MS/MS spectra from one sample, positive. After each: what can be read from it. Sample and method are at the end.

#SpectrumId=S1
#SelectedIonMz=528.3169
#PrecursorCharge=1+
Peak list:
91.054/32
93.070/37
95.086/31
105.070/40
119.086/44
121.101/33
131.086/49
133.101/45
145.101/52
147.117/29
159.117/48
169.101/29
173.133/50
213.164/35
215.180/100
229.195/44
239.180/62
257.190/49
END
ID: Best ion formula, uncertain: C27H46NO9+. RT = 9.6 min.
Annotated peaks: 91.054 = C7H7+; 93.070 = C7H9+; 95.086 = C7H11+; 105.070 = C8H9+; 119.086 = C9H11+; 121.101 = C9H13+; 131.086 = C10H11+; 133.101 = C10H13+; 145.101 = C11H13+; 147.117 = C11H15+; 159.117 = C12H15+; 169.101 = C13H13+; 173.133 = C13H17+; 213.164 = C16H21+; 215.180 = C16H23+; 229.195 = C17H25+; 239.180 = C18H23+; 257.190 = C18H25O+

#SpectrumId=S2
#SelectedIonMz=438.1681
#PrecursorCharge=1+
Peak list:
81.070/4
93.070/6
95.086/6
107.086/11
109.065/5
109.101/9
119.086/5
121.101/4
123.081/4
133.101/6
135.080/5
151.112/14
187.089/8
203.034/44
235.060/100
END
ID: Fragments with one fitting formula: 151.112 C10H15O+, 133.101 C10H13+, 119.086 C9H11+, 109.101 C8H13+, 107.086 C8H11+, 95.086 C7H11+, 93.070 C7H9+. Ranked ion formulas (unconfirmed): C21H29NO7P+ (100% of fragment height). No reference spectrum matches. RT = 10.0 min

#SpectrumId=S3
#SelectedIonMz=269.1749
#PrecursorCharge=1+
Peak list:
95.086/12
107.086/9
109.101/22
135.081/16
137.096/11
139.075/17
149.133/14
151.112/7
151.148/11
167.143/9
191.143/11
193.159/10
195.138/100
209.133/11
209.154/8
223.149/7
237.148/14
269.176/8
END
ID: C15H25O4+; most likely C15H24O4 as [M+H]+. No structure assigned. RT = 9.7 min.
Annotated peaks: 95.086 = C7H11+ loss of C8H14O4; 107.086 = C8H11+ loss of C7H14O4; 109.101 = C8H13+ loss of C7H12O4; 135.081 = C9H11O+ loss of C6H14O3; 137.096 = C9H13O+ loss of C6H12O3; 139.075 = C8H11O2+ loss of C7H14O2; 149.133 = C11H17+ loss of C4H8O4; 151.112 = C10H15O+ loss of C5H10O3; 151.148 = C11H19+ loss of C4H6O4; 167.143 = C11H19O+ loss of C4H6O3; 191.143 = C13H19O+ loss of C2H6O3; 193.159 = C13H21O+ loss of C2H4O3; 195.138 = C12H19O2+ loss of C3H6O2; 209.154 = C13H21O2+ loss of C2H4O2; 237.148 = C14H21O3+ loss of CH4O; 269.176 = C15H25O4+ precursor

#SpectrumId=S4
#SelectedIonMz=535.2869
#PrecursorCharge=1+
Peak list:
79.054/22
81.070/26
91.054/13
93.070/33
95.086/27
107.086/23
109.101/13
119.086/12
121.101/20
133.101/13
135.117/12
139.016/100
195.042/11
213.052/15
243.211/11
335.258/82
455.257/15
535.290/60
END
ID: Fragments with one fitting formula: 135.117 C10H15+, 133.101 C10H13+, 121.101 C9H13+, 119.086 C9H11+, 109.101 C8H13+, 107.086 C8H11+, 95.086 C7H11+, 93.070 C7H9+, 91.054 C7H7+, 81.070 C6H9+, 79.054 C6H7+. Ranked ion formulas (unconfirmed): C27H44NaO9+ (96% of fragment height). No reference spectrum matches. RT = 9.6 min

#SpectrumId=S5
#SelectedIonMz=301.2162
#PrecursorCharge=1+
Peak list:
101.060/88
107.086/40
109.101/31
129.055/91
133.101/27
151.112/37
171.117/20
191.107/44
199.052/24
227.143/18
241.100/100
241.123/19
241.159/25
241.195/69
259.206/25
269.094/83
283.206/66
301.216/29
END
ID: Ion formula C20H29O2+; adduct and structure open. RT = 9.9 min.
Annotated peaks: 101.060 = C5H9O2+; 107.086 = C8H11+ loss of C12H18O2; 109.101 = C8H13+ loss of C12H16O2; 133.101 = C10H13+ loss of C10H16O2; 151.112 = C10H15O+ loss of C10H14O; 171.117 = C13H15+ loss of C7H14O2; 191.107 = C12H15O2+ loss of C8H14; 227.143 = C16H19O+ loss of C4H10O; 241.159 = C17H21O+ loss of C3H8O; 241.195 = C18H25+ loss of C2H4O2; 259.206 = C18H27O+ loss of C2H2O; 283.206 = C20H27O+ loss of H2O; 301.216 = C20H29O2+ precursor

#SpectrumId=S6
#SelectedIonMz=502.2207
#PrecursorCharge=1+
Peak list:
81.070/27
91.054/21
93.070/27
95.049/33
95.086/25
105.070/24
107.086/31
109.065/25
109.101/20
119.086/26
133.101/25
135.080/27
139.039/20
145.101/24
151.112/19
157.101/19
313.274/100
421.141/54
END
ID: C24H37ClNO8+; most likely C24H33ClO8 as [M+NH4]+. No structure assigned. RT = 10.0 min.
Annotated peaks: 81.070 = C6H9+; 91.054 = C7H7+; 93.070 = C7H9+; 95.049 = C6H7O+; 95.086 = C7H11+; 105.070 = C8H9+; 107.086 = C8H11+; 109.065 = C7H9O+; 109.101 = C8H13+; 119.086 = C9H11+; 133.101 = C10H13+; 135.080 = C9H11O+; 139.039 = C7H7O3+; 145.101 = C11H13+; 151.112 = C10H15O+; 157.101 = C12H13+; 421.141 = C22H26ClO6+ loss of C2H11NO2

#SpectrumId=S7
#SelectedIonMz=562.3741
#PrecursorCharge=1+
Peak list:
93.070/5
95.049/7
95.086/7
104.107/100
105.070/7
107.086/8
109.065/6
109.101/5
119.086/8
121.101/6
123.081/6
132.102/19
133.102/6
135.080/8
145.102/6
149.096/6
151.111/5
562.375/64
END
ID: Tentatively LDGCC 22:6, CCC=CCC=CCC=CCC=CCC=CCC=CCCC(=O)OCC(O)COC(OCC[N+](C)(C)C)C(=O)[O-] or a related isomer (C32H51NO7, [M+H]+). RT = 9.8 min.
Annotated peaks: 93.070 = C7H9+; 95.049 = C6H7O+; 95.086 = C7H11+; 104.107 = C5H14NO+; 105.070 = C8H9+; 107.086 = C8H11+; 109.065 = C7H9O+; 109.101 = C8H13+; 119.086 = C9H11+; 121.101 = C9H13+; 123.081 = C8H11O+; 132.102 = C6H14NO2+; 133.102 = C10H13+; 135.080 = C9H11O+; 145.102 = C11H13+; 149.096 = C10H13O+; 151.111 = C10H15O+; 562.375 = C32H52NO7+ precursor
Possible structures for C32H51NO7 [M+H]+ (probability): LDGCC 22:6, CCC=CCC=CCC=CCC=CCC=CCC=CCCC(=O)OCC(O)COC(OCC[N+](C)(C)C)C(=O)[O-] 60%; CCC=CCC=CCC=CCC=CCC=CCC=CCCC(=O)OC(CO)COC(OCC[N+](C)(C)C)C(=O)[O-] (in silico) 3%; something else 37%

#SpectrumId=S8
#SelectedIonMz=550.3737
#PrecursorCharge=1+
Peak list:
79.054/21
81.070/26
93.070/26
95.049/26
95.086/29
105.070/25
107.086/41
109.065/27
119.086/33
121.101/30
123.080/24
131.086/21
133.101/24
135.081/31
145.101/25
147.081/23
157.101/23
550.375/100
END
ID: Best ion formula, uncertain: C31H52NO7+. RT = 9.8 min.
Annotated peaks: 79.054 = C6H7+; 81.070 = C6H9+; 93.070 = C7H9+; 95.049 = C6H7O+; 95.086 = C7H11+; 105.070 = C8H9+; 107.086 = C8H11+; 109.065 = C7H9O+; 119.086 = C9H11+; 121.101 = C9H13+; 123.080 = C8H11O+; 131.086 = C10H11+; 133.101 = C10H13+; 135.081 = C9H11O+; 145.101 = C11H13+; 147.081 = C10H11O+; 157.101 = C12H13+; 550.375 = C31H52NO7+ precursor
Possible structures for C31H51NO7 [M+H]+ (probability): C=CC=CC(C)C(OC(N)=O)C(C)C(O)CCC=CC(C)C(O)C(C)C=CCCC1OC(=O)C(C)C(O)C1C 11%; something else 89%

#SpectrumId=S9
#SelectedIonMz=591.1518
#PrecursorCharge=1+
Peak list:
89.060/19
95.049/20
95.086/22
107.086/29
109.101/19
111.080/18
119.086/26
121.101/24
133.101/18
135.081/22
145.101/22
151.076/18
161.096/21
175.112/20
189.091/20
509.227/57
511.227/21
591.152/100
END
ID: Fragments with one fitting formula: 151.076 C9H11O2+, 145.101 C11H13+, 135.081 C9H11O+, 133.101 C10H13+, 121.101 C9H13+, 119.086 C9H11+, 111.080 C7H11O+, 109.101 C8H13+, 107.086 C8H11+, 95.086 C7H11+, 95.049 C6H7O+, 89.060 C4H9O2+. No formula scored well. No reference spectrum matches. RT = 9.7 min

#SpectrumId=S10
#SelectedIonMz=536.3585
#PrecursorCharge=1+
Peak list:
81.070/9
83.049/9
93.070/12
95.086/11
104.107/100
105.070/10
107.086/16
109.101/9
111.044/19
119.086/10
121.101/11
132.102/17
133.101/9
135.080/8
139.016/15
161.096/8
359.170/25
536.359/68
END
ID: Likely LDGCC 20:5, CCC=CCC=CCC=CCC=CCC=CCCCC(=O)OCC(O)COC(OCC[N+](C)(C)C)C(=O)[O-] or a close isomer (C30H49NO7, [M+H]+). RT = 9.6 min.
Annotated peaks: 81.070 = C6H9+; 83.049 = C5H7O+; 93.070 = C7H9+; 95.086 = C7H11+; 104.107 = C5H14NO+; 105.070 = C8H9+; 107.086 = C8H11+; 109.101 = C8H13+; 111.044 = C6H7O2+; 119.086 = C9H11+; 121.101 = C9H13+; 132.102 = C6H14NO2+; 133.101 = C10H13+; 135.080 = C9H11O+; 161.096 = C11H13O+; 536.359 = C30H50NO7+ precursor
Possible structures for C30H49NO7 [M+H]+ (probability): LDGCC 20:5, CCC=CCC=CCC=CCC=CCC=CCCCC(=O)OCC(O)COC(OCC[N+](C)(C)C)C(=O)[O-] 23%; something else 77%

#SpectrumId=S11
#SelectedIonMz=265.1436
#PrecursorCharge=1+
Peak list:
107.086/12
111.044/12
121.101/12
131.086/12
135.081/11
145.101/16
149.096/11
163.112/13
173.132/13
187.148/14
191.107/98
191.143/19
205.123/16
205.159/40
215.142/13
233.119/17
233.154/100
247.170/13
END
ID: C15H21O4+; most likely C15H20O4 as [M+H]+. No structure assigned. RT = 9.9 min.
Annotated peaks: 107.086 = C8H11+ loss of C7H10O4; 111.044 = C6H7O2+ loss of C9H14O2; 121.101 = C9H13+ loss of C6H8O4; 131.086 = C10H11+ loss of C5H10O4; 135.081 = C9H11O+ loss of C6H10O3; 145.101 = C11H13+ loss of C4H8O4; 149.096 = C10H13O+ loss of C5H8O3; 163.112 = C11H15O+ loss of C4H6O3; 173.132 = C13H17+ loss of C2H4O4; 187.148 = C14H19+ loss of CH2O4; 191.107 = C12H15O2+ loss of C3H6O2; 191.143 = C13H19O+ loss of C2H2O3; 205.123 = C13H17O2+ loss of C2H4O2

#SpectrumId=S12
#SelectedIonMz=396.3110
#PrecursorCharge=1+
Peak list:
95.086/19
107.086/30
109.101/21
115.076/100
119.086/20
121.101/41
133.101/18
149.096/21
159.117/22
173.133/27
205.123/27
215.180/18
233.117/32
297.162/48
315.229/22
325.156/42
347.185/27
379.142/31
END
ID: C23H42NO4+; most likely C23H38O4 as [M+NH4]+. No structure assigned. RT = 10.0 min.
Annotated peaks: 95.086 = C7H11+; 107.086 = C8H11+; 109.101 = C8H13+; 115.076 = C6H11O2+; 119.086 = C9H11+; 121.101 = C9H13+; 133.101 = C10H13+; 149.096 = C10H13O+; 159.117 = C12H15+; 173.133 = C13H17+; 205.123 = C13H17O2+ loss of C10H25NO2; 215.180 = C16H23+ loss of C7H19NO4

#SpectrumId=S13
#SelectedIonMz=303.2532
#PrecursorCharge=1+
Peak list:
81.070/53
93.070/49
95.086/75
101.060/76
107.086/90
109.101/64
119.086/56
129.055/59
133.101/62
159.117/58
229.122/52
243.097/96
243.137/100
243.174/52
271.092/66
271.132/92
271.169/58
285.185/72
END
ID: Ion formula C17H35O4+; adduct and structure open. A better scan would help confirm this. RT = 9.9 min

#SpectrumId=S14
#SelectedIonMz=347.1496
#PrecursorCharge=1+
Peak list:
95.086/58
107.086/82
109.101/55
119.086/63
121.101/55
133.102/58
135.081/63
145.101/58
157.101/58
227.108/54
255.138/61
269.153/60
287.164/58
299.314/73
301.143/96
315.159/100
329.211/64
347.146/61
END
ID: C19H23O6+; most likely C19H22O6 as [M+H]+. No structure assigned. RT = 9.8 min.
Annotated peaks: 95.086 = C7H11+; 107.086 = C8H11+; 109.101 = C8H13+; 119.086 = C9H11+; 121.101 = C9H13+; 133.102 = C10H13+; 135.081 = C9H11O+; 145.101 = C11H13+; 157.101 = C12H13+ loss of C7H10O6; 227.108 = C15H15O2+ loss of C4H8O4; 255.138 = C17H19O2+ loss of C2H4O4; 269.153 = C18H21O2+ loss of CH2O4; 301.143 = C18H21O4+ loss of CH2O2; 347.146 = C19H23O6+ precursor

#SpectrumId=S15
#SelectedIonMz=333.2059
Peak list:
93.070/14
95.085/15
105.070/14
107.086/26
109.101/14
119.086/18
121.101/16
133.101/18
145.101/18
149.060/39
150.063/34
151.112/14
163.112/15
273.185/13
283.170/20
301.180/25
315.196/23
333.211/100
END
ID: Losses from the precursor: H2O to 315.196, CH4O to 301.180, C2H4O2 to 273.185. Fragments with one fitting formula: 163.112 C11H15O+, 151.112 C10H15O+, 145.101 C11H13+, 133.101 C10H13+, 121.101 C9H13+, 119.086 C9H11+, 109.101 C8H13+, 107.086 C8H11+, 105.070 C8H9+, 95.085 C7H11+, 93.070 C7H9+. No formula scored well. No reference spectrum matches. RT = 9.9 min

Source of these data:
Source given for the study: Ocean Environmental Samples
MS platform: Q Exactive
Method: Q Exactive
Project: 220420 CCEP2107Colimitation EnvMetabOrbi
Tags: Ocean
Accession: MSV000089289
